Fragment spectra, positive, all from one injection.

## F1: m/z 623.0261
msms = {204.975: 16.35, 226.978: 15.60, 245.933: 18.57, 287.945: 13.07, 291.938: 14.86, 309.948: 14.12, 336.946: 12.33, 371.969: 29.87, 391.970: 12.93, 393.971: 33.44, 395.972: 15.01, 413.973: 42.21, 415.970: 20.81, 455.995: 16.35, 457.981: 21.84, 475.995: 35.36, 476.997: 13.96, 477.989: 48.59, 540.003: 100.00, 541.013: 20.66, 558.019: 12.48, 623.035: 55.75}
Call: Reads as inorganic or metal-containing ion. RT 0.5 min.

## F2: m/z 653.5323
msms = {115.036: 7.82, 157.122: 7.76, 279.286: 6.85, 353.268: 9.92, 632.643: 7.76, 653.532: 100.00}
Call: Best ion formula, uncertain: C39H73O7+. This scan alone may not settle the call. RT 11.2 min.

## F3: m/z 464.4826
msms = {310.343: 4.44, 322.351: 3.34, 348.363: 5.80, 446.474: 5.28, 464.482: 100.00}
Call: Best ion formula, uncertain: C31H62NO+. RT 12.4 min.
Peak formulas, by exact mass: 464.482 precursor; 446.474 C31H60N+ loss of H2O; 348.363 C24H46N+

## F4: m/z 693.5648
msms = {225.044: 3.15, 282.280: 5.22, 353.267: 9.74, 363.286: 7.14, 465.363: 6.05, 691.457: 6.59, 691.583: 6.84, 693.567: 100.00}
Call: Reads as inorganic or metal-containing ion. This scan alone may not settle the call. RT 12.7 min.

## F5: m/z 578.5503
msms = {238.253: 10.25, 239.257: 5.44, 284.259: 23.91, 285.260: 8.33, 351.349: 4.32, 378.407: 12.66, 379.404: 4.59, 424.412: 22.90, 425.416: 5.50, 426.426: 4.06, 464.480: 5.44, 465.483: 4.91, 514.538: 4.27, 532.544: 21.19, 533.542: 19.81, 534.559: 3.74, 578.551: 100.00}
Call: Formula candidates: C37H72NO3+ (score 0.90, explains 57%). Top candidate: [M+H]+ of C37H71NO3. Under C37H72NO3+: fragment formulas: 534.559 C36H72NO+, 532.544 C36H70NO+, 464.480 C31H62NO+, 424.412 C27H54NO2+, 378.407 C26H52N+, 284.259 C17H34NO2+, 238.253 C16H32N+. Mass differences fit CO2 to 534.559, CH2O2 to 532.544. RT 12.8 min.

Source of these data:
Mass spectrometer: maXis
Study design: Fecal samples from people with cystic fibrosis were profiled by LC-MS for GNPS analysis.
Run type: blank
Data set: CF Fecal study
Keywords: cystic fibrosis, fecal
Repository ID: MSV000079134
